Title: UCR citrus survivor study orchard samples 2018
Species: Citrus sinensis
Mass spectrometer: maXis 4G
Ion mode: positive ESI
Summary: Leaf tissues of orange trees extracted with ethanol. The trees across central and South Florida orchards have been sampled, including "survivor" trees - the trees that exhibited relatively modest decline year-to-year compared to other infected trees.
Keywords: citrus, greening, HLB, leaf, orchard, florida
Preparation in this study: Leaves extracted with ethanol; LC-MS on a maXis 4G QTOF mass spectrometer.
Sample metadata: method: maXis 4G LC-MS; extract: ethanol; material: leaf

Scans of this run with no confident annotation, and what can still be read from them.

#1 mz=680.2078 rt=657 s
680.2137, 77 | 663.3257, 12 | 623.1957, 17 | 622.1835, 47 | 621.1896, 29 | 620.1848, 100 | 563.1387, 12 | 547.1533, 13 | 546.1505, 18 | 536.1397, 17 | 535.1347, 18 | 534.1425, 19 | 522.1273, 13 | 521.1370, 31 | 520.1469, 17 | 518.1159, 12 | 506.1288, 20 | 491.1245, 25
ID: Neutral losses: C2H4O2 to 620.1848.

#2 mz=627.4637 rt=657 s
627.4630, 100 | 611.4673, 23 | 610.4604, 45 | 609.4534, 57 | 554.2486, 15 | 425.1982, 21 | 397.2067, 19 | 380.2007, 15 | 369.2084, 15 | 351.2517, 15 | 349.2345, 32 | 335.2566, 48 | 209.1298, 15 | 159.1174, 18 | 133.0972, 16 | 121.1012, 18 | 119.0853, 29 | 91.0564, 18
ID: Best ion formula, uncertain: C39H63O6+. This scan alone may not settle the call.

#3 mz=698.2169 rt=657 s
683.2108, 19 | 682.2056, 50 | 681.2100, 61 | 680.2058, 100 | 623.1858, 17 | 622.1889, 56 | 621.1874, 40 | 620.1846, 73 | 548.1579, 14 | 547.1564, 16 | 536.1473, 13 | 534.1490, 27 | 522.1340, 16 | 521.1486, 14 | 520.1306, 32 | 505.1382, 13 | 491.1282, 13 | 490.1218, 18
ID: Neutral losses: H2O to 680.2058, C2H5NO2 to 623.1858.

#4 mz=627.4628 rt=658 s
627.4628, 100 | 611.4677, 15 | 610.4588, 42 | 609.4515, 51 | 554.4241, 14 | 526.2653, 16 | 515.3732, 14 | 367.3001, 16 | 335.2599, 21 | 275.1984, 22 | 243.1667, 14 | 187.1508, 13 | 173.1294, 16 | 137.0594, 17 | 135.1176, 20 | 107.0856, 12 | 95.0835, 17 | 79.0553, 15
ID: Best ion formula, uncertain: C39H63O6+.

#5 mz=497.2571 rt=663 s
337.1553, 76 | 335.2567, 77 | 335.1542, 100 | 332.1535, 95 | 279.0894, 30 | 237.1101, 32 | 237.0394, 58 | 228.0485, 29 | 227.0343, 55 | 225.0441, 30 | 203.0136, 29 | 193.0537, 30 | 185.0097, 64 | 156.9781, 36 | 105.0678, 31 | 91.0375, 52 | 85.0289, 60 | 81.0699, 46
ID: By mass alone: 85.0289 C4H5O2+, 81.0699 C6H9+.

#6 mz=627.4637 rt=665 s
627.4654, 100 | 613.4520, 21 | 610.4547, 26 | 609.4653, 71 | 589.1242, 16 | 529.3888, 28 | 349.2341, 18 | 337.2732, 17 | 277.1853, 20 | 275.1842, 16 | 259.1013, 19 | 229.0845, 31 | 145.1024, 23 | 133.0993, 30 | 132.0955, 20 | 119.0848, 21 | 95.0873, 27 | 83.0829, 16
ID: Best ion formula, uncertain: C39H63O6+. This scan alone may not settle the call. Some main peaks are unassigned, so the spectrum may be mixed.

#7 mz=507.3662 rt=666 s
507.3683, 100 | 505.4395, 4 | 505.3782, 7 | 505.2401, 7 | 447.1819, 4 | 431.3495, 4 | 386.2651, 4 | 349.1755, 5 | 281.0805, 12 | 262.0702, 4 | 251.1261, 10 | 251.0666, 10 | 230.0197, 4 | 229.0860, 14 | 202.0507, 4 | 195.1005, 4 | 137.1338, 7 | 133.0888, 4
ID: Best ion formula, uncertain: C28H52NaO6+.

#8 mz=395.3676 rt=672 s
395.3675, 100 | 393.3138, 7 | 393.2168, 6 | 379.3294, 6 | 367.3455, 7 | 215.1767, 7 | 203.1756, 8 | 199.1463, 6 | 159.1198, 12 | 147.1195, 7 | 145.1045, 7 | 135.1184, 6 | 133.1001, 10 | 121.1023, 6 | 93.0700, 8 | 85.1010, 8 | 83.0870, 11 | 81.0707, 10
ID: Best ion formula, uncertain: C29H47+.

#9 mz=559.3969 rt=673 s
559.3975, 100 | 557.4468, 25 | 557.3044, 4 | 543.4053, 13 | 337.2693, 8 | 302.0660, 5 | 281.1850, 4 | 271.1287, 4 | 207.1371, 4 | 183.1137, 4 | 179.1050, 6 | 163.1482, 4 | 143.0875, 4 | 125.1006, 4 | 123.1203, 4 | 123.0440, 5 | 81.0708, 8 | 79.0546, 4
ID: By mass alone: 163.1482 C12H19+, 123.0440 C7H7O2+, 79.0546 C6H7+.

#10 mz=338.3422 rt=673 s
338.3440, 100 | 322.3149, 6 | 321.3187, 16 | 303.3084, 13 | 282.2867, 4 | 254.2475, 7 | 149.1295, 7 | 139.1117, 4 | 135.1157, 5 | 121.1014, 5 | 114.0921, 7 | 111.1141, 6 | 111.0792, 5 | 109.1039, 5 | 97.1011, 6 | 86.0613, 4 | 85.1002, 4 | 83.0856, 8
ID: By mass alone: 139.1117 C9H15O+, 121.1014 C9H13+, 97.1011 C7H13+, 83.0856 C6H11+.

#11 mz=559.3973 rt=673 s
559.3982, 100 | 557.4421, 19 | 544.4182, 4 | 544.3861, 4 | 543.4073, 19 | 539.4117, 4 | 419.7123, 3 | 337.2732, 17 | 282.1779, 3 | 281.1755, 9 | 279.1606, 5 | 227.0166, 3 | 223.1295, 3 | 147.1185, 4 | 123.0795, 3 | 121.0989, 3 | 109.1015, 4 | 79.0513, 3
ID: Best ion formula, uncertain: C34H55O6+. This scan alone may not settle the call.

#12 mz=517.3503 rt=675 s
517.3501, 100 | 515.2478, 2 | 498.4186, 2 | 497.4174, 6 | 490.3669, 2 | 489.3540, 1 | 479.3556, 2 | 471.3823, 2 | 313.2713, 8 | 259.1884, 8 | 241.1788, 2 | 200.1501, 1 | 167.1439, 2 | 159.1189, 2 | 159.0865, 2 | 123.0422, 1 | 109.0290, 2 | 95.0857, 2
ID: Neutral losses: CO to 489.3540. By mass alone: 109.0290 C6H5O2+, 95.0857 C7H11+.

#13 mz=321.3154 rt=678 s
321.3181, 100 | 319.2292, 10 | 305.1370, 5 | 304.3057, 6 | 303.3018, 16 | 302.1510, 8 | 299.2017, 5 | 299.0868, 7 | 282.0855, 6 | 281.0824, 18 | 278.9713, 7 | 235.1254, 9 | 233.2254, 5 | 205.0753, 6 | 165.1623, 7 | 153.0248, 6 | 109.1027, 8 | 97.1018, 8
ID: Unknown.

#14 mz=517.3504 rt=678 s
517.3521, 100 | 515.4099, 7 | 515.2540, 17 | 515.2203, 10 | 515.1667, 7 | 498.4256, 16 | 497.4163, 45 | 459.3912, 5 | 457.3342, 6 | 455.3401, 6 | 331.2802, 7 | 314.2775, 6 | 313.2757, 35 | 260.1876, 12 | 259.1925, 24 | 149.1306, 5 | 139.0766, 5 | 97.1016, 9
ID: By mass alone: 97.1016 C7H13+.

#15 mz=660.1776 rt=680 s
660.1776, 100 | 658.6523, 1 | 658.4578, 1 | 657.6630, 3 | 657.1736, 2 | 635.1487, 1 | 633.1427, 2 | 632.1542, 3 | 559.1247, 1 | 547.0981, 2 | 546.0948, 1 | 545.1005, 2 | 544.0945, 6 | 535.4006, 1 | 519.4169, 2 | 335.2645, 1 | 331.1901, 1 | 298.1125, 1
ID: Best ion formula, uncertain: C27H34NO18+.

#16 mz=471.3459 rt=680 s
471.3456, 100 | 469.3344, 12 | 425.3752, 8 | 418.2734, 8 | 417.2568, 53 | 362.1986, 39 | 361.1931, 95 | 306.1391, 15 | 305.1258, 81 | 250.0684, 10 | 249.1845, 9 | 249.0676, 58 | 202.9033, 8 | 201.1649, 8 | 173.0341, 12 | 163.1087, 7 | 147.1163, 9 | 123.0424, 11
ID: Best ion formula, uncertain: C30H47O4+. This scan alone may not settle the call. Some main peaks are unassigned, so the spectrum may be mixed.

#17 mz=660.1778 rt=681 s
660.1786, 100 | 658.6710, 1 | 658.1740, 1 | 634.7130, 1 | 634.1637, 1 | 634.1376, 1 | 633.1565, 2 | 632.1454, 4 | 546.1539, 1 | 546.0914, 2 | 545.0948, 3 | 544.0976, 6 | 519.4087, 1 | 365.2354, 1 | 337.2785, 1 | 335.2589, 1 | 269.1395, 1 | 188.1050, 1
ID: Neutral losses: C2H4 to 632.1454.

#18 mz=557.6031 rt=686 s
557.6030, 100 precursor | 291.3064, 11 | 179.1814, 14 | 165.1637, 27 C12H21+ | 151.1482, 23 C11H19+ | 139.1477, 20 C10H19+ | 137.1332, 29 C10H17+ | 125.1317, 37 C9H17+ | 123.1168, 27 C9H15+ | 113.1329, 14 C8H17+ | 111.1166, 47 C8H15+ | 109.1005, 49 C8H13+ | 99.1176, 13 C7H15+ | 97.1007, 36 C7H13+ | 95.0852, 48 C7H11+ | 85.1014, 34 C6H13+ | 83.0862, 24 C6H11+ | 81.0696, 35 C6H9+
ID: Best ion formula, uncertain: C40H77+.

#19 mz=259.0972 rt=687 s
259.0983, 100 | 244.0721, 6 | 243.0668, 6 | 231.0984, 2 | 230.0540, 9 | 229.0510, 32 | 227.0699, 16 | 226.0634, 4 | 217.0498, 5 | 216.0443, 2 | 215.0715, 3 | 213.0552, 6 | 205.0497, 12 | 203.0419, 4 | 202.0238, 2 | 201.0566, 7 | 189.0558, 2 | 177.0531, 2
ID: Neutral losses: CH4O to 227.0699, C3H6 to 217.0498, C2H6O to 213.0552.

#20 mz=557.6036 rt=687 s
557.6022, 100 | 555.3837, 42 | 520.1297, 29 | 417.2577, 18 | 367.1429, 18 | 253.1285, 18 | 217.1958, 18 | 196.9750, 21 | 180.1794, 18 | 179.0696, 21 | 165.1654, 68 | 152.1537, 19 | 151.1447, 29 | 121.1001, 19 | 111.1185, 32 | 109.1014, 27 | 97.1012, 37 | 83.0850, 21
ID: Best ion formula, uncertain: C40H77+. This scan alone may not settle the call.

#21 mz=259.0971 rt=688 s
259.0973, 100 precursor | 244.0693, 6 | 243.0653, 6 C14H11O4+ (CH4 lost) | 231.0994, 3 | 230.0563, 4 | 229.0502, 25 C13H9O4+ (C2H6 lost) | 227.0710, 6 C14H11O3+ (CH4O lost) | 217.0824, 2 | 217.0483, 9 | 213.0540, 6 C13H9O3+ (C2H6O lost) | 205.0489, 12 C11H9O4+ (C4H6 lost) | 203.0336, 2 C11H7O4+ (C4H8 lost) | 202.0242, 3 | 201.0534, 5 | 189.0540, 18 C11H9O3+ (C4H6O lost) | 161.0608, 2 | 149.0611, 2 | 146.0380, 3
ID: Likely formula C15H14O4 ([M+H]+, ion C15H15O4+).
Ranked candidates for C15H14O4 [M+H]+: Xanthoxyletin, COc1c2c(cc3oc(=O)ccc13)OC(C)(C)C=C2 0.24 | 5-Methoxyseselin, COc1cc2c(c3oc(=O)ccc13)C=CC(C)(C)O2 0.07 | other 0.69

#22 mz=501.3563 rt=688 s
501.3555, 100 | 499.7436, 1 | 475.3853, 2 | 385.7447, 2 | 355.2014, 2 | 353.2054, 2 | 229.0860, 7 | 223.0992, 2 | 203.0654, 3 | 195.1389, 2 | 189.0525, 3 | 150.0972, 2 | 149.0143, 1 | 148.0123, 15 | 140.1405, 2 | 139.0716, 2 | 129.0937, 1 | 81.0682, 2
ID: Best ion formula, uncertain: C29H50NaO5+. Another ion of the same compound would help confirm this.

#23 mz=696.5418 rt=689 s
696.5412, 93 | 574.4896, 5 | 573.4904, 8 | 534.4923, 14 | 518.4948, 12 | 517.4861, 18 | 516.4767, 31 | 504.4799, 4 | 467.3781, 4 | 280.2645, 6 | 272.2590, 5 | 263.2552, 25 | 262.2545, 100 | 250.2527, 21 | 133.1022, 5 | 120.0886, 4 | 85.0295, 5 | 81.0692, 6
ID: The ion is C40H74NO8+. This scan alone may not settle the call.

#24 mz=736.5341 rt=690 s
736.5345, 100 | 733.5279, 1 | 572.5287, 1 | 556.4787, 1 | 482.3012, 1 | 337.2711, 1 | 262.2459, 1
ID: Best ion formula, uncertain: C40H75NNaO9+. This scan alone may not settle the call.

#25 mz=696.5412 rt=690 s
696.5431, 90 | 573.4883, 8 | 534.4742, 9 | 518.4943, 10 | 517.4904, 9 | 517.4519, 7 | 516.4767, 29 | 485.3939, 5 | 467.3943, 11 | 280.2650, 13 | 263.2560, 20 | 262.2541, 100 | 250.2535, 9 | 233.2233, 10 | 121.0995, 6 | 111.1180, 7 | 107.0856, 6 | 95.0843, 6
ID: The ion is C40H74NO8+.
